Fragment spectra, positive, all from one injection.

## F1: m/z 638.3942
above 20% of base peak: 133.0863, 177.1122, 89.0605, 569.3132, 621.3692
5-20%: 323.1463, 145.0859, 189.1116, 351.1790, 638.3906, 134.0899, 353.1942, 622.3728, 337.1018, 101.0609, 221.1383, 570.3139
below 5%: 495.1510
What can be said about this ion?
Precursor loses NH3 to 621.3692. Fragments with one fitting formula: 89.0605 C4H9O2+. Candidate ion formulas, none certain: C34H56NO10+ (87% of fragment height). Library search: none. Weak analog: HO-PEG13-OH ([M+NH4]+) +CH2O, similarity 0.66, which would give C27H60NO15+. Retention time: 3.3 min.

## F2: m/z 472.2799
above 20% of base peak: 206.1177 [C12H16NO2+], 236.1284 [C13H18NO3+], 472.2802 [C26H38N3O5+ precursor], 137.0602 [C8H9O2+]
5-20%: 307.2021 [C17H27N2O3+], 235.1436 [C13H19N2O2+], 455.2551 [C26H35N2O5+], 205.1347 [C12H17N2O+], 277.1910 [C16H25N2O2+], 306.2173 [C17H28N3O2+], 207.1217, 237.1317, 294.2173 [C16H28N3O2+], 276.2070 [C16H26N3O+], 267.1570 [C15H23O4+], 107.0500 [C7H7O+], 324.2268 [C17H30N3O3+], 72.0819 [C4H10N+]
Annotation?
Ion formula probably C26H38N3O5+. Estimated probability 0.64. Retention time: 3.1 min.
Candidates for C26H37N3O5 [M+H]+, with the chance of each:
COc1cc(CCC(=O)NCCCN(CCCCN)C(=O)CCc2ccc(O)cc2)ccc1O (in silico): 7%
COc1cc(CCC(=O)NCCCCNCCCNC(=O)CCc2ccc(O)cc2)ccc1O (in silico): 3%
something else: 90%

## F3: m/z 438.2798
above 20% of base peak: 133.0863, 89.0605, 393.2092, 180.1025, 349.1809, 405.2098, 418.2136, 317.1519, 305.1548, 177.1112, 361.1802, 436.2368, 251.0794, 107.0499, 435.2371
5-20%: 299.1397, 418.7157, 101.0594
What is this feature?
Fragments with one fitting formula: 89.0605 C4H9O2+. No confident formula. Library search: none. Retention time: 3.6 min.

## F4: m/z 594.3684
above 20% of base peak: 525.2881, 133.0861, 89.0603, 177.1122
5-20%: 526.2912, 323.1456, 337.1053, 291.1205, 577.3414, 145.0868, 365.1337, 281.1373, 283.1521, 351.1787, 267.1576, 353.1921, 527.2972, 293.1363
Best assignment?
C25H56NO14+; most likely C25H52O14 as [M+NH4]+. No structure assigned. Retention time: 3.2 min.

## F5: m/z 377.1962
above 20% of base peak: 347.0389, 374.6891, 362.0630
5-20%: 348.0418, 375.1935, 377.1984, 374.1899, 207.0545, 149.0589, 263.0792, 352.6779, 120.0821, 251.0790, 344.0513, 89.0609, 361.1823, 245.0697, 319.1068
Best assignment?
Ion formula probably C19H30NaO6+. Another ion of the same compound would help confirm this. Some main peaks are unassigned, so the spectrum may be mixed. Retention time: 3.4 min.

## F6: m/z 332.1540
above 20% of base peak: 149.0603 [C9H9O2+], 105.0338 [C7H5O+]
5-20%: 150.0644, 156.0772, 107.0494 [C7H7O+]
below 5%: 110.0723, 106.0389, 226.1206
Best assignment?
Likely Diethylene glycol dibenzoate, O=C(OCCOCCOC(=O)c1ccccc1)c1ccccc1 or a close isomer (C18H18O5, [M+NH4]+). Estimated probability 0.86. Retention time: 1.3 min.
Candidates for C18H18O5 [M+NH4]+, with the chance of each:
Diethylene glycol dibenzoate, O=C(OCCOCCOC(=O)c1ccccc1)c1ccccc1: 47%
something else: 53%

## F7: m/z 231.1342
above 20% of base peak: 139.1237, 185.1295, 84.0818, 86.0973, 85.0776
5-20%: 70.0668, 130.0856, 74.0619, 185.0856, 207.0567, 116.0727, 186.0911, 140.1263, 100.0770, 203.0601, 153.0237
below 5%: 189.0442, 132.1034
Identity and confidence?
Precursor loses CH2O2 to 185.1295, C6H10O4 to 85.0776. Candidate ion formulas, none certain: C10H19N2O4+ (80% of fragment height). Top candidate: [M+H]+ of C10H18N2O4. Assuming C10H19N2O4+: fragment formulas: 185.1295 C9H17N2O2+, 139.1237 C8H15N2+, 132.1034 C6H14NO2+, 130.0856 C6H12NO2+, 116.0727 C5H10NO2+, 100.0770 C5H10NO+, 86.0973 C5H12N+, 85.0776 C4H9N2+, 84.0818 C5H10N+, 74.0619 C3H8NO+, 70.0668 C4H8N+. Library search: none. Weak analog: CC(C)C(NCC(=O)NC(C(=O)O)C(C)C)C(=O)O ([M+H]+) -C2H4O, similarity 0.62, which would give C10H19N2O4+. Retention time: 0.7 min.

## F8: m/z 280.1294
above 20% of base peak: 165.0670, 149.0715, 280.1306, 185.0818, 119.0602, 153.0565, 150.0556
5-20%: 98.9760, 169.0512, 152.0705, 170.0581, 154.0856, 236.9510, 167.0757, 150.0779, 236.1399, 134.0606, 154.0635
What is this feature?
Precursor loses CO2 to 236.1399. Candidate ion formulas, none certain: C13H18N3O4+ (77% of fragment height). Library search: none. Retention time: 2.4 min.

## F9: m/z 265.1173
above 20% of base peak: 247.1084 [C13H15N2O3+], 232.0851, 218.1049, 203.0831 [C11H11N2O2+], 204.0884, 234.9496, 219.1136 [C12H15N2O2+]
5-20%: 105.0347 [C7H5O+], 151.0281, 175.0851 [C10H11N2O+], 233.0838, 217.0964 [C12H13N2O2+], 215.0235, 207.0531, 248.1063, 220.1119, 187.0905, 252.9624
Which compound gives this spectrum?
Ion formula probably C13H17N2O4+. Estimated probability 0.57. Retention time: 0.7 min.

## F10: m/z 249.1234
above 20% of base peak: 144.0813 [C10H10N+], 158.0968 [C11H12N+], 168.0811 [C12H10N+], 172.0768 [C11H10NO+], 234.9523, 196.0791, 160.0762 [C10H10NO+], 214.0868 [C13H12NO2+], 143.0742, 132.0823 [C9H10N+], 174.9849, 163.0277
5-20%: 154.0660 [C11H8N+], 232.0962 [C13H14NO3+], 181.0395, 156.0815 [C11H10N+], 227.0163, 145.0191
Best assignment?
C13H17N2O3+; most likely C13H16N2O3 as [M+H]+. No structure assigned. Estimated probability 0.78. Retention time: 1.2 min.
Candidates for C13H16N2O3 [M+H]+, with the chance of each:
2-amino-3-[2-(2-hydroxyethyl)-1H-indol-3-yl]propanoic acid, NC(Cc1c(CCO)[nH]c2ccccc12)C(=O)O: 26%
NC(CC12COCC1Nc1ccccc12)C(=O)O: 6%
NC(CC12CCOC1Nc1ccccc12)C(=O)O: 4%
NC(CC12OCCC1Nc1ccccc12)C(=O)O: 4%
something else: 60%

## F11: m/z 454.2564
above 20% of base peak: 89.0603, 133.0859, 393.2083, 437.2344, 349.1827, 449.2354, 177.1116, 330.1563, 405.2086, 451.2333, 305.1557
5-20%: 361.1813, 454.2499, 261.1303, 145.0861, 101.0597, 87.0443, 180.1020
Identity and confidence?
Fragments with one fitting formula: 89.0603 C4H9O2+, 87.0443 C4H7O2+. No confident formula. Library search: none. Retention time: 3.6 min.

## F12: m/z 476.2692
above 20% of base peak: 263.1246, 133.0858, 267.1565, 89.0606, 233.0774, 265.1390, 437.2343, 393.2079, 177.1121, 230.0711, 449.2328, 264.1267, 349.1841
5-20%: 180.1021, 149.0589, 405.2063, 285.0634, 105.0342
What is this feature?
Fragments with one fitting formula: 89.0606 C4H9O2+. No confident formula. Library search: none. Retention time: 3.7 min.

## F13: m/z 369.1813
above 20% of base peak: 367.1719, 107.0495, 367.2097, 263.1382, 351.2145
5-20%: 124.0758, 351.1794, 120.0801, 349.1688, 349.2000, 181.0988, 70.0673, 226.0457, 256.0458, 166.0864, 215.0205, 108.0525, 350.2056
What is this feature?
Ion formula probably C21H25N2O4+. Retention time: 3.1 min.

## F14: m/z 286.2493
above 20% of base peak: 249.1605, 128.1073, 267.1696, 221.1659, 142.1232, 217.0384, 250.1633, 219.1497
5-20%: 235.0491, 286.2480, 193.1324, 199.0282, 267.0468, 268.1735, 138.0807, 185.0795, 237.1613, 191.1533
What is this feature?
No confident formula. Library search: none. Retention time: 2.1 min.

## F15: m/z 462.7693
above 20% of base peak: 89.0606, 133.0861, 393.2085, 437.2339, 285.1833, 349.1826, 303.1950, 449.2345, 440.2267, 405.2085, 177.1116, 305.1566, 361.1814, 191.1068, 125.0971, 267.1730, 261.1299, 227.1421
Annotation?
Fragments with one fitting formula: 89.0606 C4H9O2+. No confident formula. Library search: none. Retention time: 3.6 min.

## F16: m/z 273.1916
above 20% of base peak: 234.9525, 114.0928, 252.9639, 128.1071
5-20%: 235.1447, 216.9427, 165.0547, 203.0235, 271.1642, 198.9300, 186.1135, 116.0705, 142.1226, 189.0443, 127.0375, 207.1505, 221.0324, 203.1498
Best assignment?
Fragments with one fitting formula: 116.0705 C5H10NO2+. No confident formula. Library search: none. Retention time: 0.8 min.

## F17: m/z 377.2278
above 20% of base peak: 189.1124 [C9H17O4+], 171.1017 [C9H15O3+], 125.0962 [C8H13O+]
5-20%: 97.1020 [C7H13+], 190.1160, 107.0860 [C8H11+], 180.1027 [C10H14NO2+], 149.0597 [C9H9O2+], 172.1044
below 5%: 143.1074 [C8H15O2+], 153.0909 [C9H13O2+], 83.0857 [C6H11+], 126.1001, 263.0807, 245.0683, 135.0807, 269.0800, 124.0762
What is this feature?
Ion formula probably C17H33N2O7+. The call may need more than this one scan. Estimated probability 0.66. Retention time: 3.5 min.

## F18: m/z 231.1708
above 20% of base peak: 86.0979 [C5H12N+], 72.0834
5-20%: 189.0439, 116.0733, 159.0328, 186.1167, 84.9613, 207.0525, 152.1311, 185.0131, 70.0670 [C4H8N+], 107.0496 [C7H7O+], 69.0719 [C5H9+], 130.0885, 141.0238, 203.0216, 171.0331, 100.0786
What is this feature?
Ion formula probably C11H23N2O3+. Likely class: Carboxylic acids and derivatives. Estimated probability 0.80. Retention time: 0.8 min.

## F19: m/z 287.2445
above 20% of base peak: 100.0766 [C5H10NO+], 171.1499 [C9H19N2O+], 132.1023 [C6H14NO2+]
5-20%: 144.1029 [C7H14NO2+], 154.0850, 101.0796
below 5%: 145.1339 [C7H17N2O+], 112.1119 [C7H14N+], 172.1533, 162.0792
Identity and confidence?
Tentatively N1,N12-Diacetylspermine, CC(=O)NCCCNCCCCNCCCNC(C)=O (C14H30N4O2, [M+H]+). Estimated probability 0.70. Retention time: 0.3 min.
Candidates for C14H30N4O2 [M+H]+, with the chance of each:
N1,N12-Diacetylspermine, CC(=O)NCCCNCCCCNCCCNC(C)=O: 70%
something else: 30%

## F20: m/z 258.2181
above 20% of base peak: 100.0763 [C5H10NO+], 128.1075 [C7H14NO+], 142.1226 [C8H16NO+], 258.2177 [C13H28N3O2+ precursor]
5-20%: 189.0076, 114.0921 [C6H12NO+], 207.0190, 191.0213, 170.9969, 241.1915 [C13H25N2O2+], 171.1505 [C9H19N2O+], 84.0822 [C5H10N+], 147.0333, 152.9873, 124.0759 [C7H10NO+], 72.0821 [C4H10N+]
below 5%: 214.1446, 152.0724
Which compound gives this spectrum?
C13H28N3O2+; most likely C13H27N3O2 as [M+H]+. No structure assigned. Estimated probability 0.81. Retention time: 0.5 min.
Candidates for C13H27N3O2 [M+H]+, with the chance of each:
CCCC(=O)NCCCCNCCCNC(C)=O (in silico): 12%
CCCC(=O)NCCCNCCCCNC(C)=O (in silico): 7%
something else: 81%

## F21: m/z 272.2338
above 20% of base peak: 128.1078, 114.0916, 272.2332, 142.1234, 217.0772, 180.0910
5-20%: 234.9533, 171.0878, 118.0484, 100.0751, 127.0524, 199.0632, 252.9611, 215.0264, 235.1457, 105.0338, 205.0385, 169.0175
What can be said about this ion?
Candidate ion formulas, none certain: C14H30N3O2+ (38% of fragment height). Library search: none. Retention time: 1.0 min.

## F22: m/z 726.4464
above 20% of base peak: 133.0862 [C6H13O3+], 177.1121 [C8H17O4+], 89.0607 [C4H9O2+], 709.4191 [C31H65O17+]
5-20%: 221.1385 [C10H21O5+], 726.4451 [C31H68NO17+ precursor], 710.4222, 145.0865 [C7H13O3+], 189.1123 [C9H17O4+], 134.0895, 233.1380 [C11H21O5+]
below 5%: 101.0600 [C5H9O2+], 277.1637 [C13H25O6+], 175.0969 [C8H15O4+], 178.1165, 239.1496, 131.0701, 265.1639
Identity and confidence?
C31H68NO17+; most likely C31H64O17 as [M+NH4]+. No structure assigned. Estimated probability 0.80. Retention time: 3.4 min.
Candidates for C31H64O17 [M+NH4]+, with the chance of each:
OCCOCCOCCOCCOCCOCCOCCOCC(O)COCCOCCOCCOCCOCCOCCOCCO (in silico): 10%
something else: 90%

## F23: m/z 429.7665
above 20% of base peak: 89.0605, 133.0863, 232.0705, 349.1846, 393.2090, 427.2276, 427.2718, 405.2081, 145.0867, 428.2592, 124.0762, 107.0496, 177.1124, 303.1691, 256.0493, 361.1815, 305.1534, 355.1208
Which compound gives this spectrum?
Fragments with one fitting formula: 89.0605 C4H9O2+. No confident formula. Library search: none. Retention time: 3.6 min.

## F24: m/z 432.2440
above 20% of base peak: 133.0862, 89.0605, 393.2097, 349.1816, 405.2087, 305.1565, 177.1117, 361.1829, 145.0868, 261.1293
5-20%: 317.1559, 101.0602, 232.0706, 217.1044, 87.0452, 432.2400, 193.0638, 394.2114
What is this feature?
Fragments with one fitting formula: 89.0605 C4H9O2+, 87.0452 C4H7O2+. No confident formula. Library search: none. Retention time: 3.6 min.

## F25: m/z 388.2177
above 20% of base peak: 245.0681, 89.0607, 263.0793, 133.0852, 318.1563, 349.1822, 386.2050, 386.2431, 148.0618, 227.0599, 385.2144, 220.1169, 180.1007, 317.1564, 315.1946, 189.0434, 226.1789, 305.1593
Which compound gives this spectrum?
Fragments with one fitting formula: 89.0607 C4H9O2+. No confident formula. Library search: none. Retention time: 3.5 min.

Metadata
Organism: Homo sapiens
Acquired on: impact
Method: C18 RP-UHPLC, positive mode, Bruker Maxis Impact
Material: Stool
Dataset: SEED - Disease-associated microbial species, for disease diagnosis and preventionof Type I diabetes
Keywords: SEED Grants, GNPS, Metabolomics, Type 1 Diabetes
